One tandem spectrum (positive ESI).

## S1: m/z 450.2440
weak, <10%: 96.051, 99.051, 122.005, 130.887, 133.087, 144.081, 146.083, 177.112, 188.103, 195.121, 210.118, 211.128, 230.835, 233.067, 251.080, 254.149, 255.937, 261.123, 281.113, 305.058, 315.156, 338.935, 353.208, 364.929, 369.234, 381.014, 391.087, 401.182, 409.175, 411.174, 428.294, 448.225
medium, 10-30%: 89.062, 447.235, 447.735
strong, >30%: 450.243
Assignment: Low-mass fragments fit 144.081 C10H10N+, 133.087 C6H13O3+. No formula scored well. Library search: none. Observed at 4.9 min.

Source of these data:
Source: Mus musculus
Instrument: maXis 4G
Preparation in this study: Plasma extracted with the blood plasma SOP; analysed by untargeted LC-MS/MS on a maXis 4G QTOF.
This injection: group: specific-pathogen-free mouse
Study: Nobel twin study blood plasma
